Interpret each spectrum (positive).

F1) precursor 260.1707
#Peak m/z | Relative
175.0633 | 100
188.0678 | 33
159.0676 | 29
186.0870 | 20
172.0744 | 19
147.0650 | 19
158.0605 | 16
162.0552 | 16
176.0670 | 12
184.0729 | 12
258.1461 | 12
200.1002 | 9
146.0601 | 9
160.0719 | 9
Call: Probably not a sample metabolite as such: calcium adduct ion, CaC15H26N+. Retention 3.5 min.

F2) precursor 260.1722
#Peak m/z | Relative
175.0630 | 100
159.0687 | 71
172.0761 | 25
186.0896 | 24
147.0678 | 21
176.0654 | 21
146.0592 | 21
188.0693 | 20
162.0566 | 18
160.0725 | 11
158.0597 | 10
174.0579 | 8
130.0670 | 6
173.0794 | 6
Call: Probably not a sample metabolite as such: calcium adduct ion, CaC15H26N+. Retention 3.8 min.

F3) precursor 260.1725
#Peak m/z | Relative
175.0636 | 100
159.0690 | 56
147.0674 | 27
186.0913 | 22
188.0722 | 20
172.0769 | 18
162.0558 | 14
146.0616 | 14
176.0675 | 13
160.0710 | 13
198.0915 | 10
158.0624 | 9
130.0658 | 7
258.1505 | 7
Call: Probably not a sample metabolite as such: calcium adduct ion, CaC15H26N+. Retention 3.9 min.

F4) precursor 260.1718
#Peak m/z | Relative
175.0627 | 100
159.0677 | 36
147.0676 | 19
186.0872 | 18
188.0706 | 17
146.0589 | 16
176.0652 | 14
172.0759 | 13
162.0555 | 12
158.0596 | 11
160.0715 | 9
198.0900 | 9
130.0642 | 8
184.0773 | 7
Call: Probably not a sample metabolite as such: calcium adduct ion, CaC15H26N+. Retention 3.9 min.

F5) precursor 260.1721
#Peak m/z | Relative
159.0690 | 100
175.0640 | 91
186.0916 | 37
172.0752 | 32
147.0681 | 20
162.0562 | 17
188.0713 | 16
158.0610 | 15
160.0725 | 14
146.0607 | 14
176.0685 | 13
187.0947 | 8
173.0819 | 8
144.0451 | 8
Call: Probably not a sample metabolite as such: calcium adduct ion, CaC15H26N+. Retention 4.0 min.

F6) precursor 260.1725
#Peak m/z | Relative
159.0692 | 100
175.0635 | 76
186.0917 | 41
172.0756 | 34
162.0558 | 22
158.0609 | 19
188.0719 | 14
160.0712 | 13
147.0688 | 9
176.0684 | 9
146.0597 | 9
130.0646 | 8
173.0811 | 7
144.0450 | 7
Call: Probably not a sample metabolite as such: calcium adduct ion, CaC15H26N+. Retention 4.1 min.

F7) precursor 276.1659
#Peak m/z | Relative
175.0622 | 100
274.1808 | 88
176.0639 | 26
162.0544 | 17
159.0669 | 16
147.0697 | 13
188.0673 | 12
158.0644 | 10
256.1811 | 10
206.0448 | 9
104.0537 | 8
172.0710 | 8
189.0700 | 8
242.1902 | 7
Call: Probably not a sample metabolite as such: calcium adduct ion, CaC15H26NO+. This scan alone may not settle the call. Retention 4.1 min.

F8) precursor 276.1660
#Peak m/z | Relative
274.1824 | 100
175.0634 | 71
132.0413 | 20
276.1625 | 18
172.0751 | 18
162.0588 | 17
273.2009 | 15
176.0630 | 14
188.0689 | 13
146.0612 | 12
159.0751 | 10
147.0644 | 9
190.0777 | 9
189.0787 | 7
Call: Probably not a sample metabolite as such: calcium adduct ion, CaC15H26NO+. This scan alone may not settle the call. Retention 4.1 min.

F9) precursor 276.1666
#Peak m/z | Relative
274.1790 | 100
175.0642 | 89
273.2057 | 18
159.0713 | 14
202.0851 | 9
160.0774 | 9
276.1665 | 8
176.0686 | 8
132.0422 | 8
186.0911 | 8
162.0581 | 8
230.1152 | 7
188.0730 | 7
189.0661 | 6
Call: Probably not a sample metabolite as such: calcium adduct ion, CaC15H26NO+. This scan alone may not settle the call. Retention 4.2 min.

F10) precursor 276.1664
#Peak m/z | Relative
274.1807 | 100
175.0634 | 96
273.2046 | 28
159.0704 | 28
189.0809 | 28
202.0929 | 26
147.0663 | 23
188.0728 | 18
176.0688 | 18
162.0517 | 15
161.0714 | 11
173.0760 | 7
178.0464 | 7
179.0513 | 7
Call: Probably not a sample metabolite as such: calcium adduct ion, CaC15H26NO+. This scan alone may not settle the call. Retention 4.2 min.

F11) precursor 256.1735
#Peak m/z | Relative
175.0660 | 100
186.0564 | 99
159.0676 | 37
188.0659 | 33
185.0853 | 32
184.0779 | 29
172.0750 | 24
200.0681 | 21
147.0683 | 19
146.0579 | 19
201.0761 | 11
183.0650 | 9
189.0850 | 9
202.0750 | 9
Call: Best ion formula, uncertain: C17H22NO+. Much of the strong signal is not assigned to this ion. Retention 4.2 min.

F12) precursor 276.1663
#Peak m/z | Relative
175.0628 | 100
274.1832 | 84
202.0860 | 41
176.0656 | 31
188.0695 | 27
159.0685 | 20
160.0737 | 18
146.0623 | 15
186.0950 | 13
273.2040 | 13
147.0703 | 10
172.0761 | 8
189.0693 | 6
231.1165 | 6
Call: Probably not a sample metabolite as such: calcium adduct ion, CaC15H26NO+. This scan alone may not settle the call. Retention 4.3 min.

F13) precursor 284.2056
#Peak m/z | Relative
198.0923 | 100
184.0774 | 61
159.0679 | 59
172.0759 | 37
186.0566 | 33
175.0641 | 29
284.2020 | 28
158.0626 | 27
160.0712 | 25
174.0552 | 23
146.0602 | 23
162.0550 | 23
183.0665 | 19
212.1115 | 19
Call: Probably not a sample metabolite as such: calcium adduct ion, CaC15H32O2+. This scan alone may not settle the call. Retention 4.4 min.

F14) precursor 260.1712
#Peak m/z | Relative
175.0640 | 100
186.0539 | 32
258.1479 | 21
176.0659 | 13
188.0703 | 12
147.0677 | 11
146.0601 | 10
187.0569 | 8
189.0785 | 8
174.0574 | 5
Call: Probably not a sample metabolite as such: calcium adduct ion, CaC15H26N+. This scan alone may not settle the call. Retention 4.4 min.

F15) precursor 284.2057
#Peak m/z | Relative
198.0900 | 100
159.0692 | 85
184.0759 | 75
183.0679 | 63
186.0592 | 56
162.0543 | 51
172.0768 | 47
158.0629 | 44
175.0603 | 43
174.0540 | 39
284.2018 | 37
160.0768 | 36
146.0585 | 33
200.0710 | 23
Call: Probably not a sample metabolite as such: calcium adduct ion, CaC15H32O2+. This scan alone may not settle the call. Retention 4.4 min.

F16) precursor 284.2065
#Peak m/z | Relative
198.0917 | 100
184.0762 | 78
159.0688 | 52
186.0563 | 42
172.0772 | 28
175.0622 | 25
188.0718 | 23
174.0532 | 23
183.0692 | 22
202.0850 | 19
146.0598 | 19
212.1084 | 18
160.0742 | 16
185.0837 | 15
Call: Probably not a sample metabolite as such: calcium adduct ion, CaC15H32O2+. This scan alone may not settle the call. Retention 4.5 min.

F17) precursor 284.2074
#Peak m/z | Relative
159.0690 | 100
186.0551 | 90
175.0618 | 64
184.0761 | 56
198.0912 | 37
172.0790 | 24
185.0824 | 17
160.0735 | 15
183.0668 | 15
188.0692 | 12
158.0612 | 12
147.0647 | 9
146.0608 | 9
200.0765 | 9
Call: Probably not a sample metabolite as such: calcium adduct ion, CaC15H32O2+. This scan alone may not settle the call. Retention 4.6 min.

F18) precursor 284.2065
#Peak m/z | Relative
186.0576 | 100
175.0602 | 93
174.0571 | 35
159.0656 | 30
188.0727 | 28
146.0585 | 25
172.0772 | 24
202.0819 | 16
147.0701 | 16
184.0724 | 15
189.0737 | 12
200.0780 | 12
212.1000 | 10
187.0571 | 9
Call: Probably not a sample metabolite as such: calcium adduct ion, CaC13H30N3O+. Retention 4.6 min.

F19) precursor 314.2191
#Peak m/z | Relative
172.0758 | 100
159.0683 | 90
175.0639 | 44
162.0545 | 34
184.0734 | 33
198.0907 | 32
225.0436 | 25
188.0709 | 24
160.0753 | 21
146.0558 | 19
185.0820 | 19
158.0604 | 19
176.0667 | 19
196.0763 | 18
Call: Probably not a sample metabolite as such: calcium adduct ion, CaC17H33NNa+. Retention 4.6 min.

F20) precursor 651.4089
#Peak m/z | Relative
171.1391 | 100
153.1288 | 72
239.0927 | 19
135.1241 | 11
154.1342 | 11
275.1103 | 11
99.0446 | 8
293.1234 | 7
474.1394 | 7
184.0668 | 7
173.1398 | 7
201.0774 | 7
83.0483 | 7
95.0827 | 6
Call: Best ion formula, uncertain: C36H59O10+. This scan alone may not settle the call. Retention 4.6 min.
Assigned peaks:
- 293.1234 C12H21O8+
- 275.1103 C12H19O7+
- 239.0927 C12H15O5+
- 201.0774 C9H13O5+
- 171.1391 C10H19O2+
- 153.1288 C10H17O+
- 99.0446 C5H7O2+
- 83.0483 C5H7O+

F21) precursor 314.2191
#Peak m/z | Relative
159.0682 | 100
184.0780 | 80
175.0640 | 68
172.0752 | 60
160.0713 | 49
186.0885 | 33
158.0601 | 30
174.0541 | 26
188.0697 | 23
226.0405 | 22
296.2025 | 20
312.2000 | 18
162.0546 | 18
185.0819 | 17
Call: Probably not a sample metabolite as such: calcium adduct ion, CaC17H33NNa+. Retention 4.7 min.

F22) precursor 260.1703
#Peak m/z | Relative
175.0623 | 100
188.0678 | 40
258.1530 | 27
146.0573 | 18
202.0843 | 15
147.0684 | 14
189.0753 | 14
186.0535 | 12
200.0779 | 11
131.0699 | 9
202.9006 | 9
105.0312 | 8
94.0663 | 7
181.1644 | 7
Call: Probably not a sample metabolite as such: calcium adduct ion, CaC15H26N+. This scan alone may not settle the call. Retention 4.7 min.

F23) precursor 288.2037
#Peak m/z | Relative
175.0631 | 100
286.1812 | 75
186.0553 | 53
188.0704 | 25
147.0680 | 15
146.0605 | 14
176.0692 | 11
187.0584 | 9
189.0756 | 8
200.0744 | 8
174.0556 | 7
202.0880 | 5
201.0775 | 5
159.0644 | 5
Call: Probably not a sample metabolite as such: calcium adduct ion, CaC17H30N+. Retention 4.7 min.

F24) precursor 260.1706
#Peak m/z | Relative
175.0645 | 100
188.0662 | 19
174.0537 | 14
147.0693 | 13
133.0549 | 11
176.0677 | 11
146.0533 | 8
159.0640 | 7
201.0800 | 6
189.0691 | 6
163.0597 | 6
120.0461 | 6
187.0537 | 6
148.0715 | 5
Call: Probably not a sample metabolite as such: calcium adduct ion, CaC15H26N+. This scan alone may not settle the call. Retention 4.7 min.

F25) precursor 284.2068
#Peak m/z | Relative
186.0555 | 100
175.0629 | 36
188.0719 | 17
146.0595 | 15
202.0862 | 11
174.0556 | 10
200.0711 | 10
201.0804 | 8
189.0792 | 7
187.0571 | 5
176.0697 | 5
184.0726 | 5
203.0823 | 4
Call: Probably not a sample metabolite as such: calcium adduct ion, CaC15H32O2+. This scan alone may not settle the call. Retention 4.7 min.

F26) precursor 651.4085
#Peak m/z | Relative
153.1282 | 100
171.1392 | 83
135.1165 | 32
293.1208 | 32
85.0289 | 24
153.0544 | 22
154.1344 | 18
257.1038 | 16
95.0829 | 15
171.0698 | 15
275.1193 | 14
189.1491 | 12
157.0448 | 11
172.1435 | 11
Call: Best ion formula, uncertain: C36H59O10+. This scan alone may not settle the call. Retention 4.7 min.
Assigned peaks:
- 293.1208 C12H21O8+
- 257.1038 C12H17O6+
- 189.1491 C10H21O3+
- 171.1392 C10H19O2+
- 153.1282 C10H17O+
- 153.0544 C8H9O3+
- 135.1165 C10H15+
- 85.0289 C4H5O2+

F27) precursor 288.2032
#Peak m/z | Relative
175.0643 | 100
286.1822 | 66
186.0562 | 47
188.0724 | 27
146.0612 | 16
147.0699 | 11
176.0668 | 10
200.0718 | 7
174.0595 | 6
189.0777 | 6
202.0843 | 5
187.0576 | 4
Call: Probably not a sample metabolite as such: calcium adduct ion, CaC17H30N+. Retention 4.8 min.

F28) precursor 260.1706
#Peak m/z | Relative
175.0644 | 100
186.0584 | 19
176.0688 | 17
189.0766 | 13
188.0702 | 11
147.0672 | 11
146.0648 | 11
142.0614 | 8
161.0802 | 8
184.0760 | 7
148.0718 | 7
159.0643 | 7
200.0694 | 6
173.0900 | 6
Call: Probably not a sample metabolite as such: calcium adduct ion, CaC15H26N+. Retention 4.8 min.

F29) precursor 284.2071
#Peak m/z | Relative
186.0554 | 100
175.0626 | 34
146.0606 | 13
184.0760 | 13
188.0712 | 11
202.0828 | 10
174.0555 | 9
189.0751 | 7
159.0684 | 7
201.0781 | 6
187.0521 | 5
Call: Probably not a sample metabolite as such: calcium adduct ion, CaC15H32O2+. This scan alone may not settle the call. Retention 4.8 min.

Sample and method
Sample origin: Pseudomonas aeruginosa
Mass spectrometer: microTOF LC
Extract: ethyl acetate/methanol
Genotype: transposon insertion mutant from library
Strain: PA14
Title: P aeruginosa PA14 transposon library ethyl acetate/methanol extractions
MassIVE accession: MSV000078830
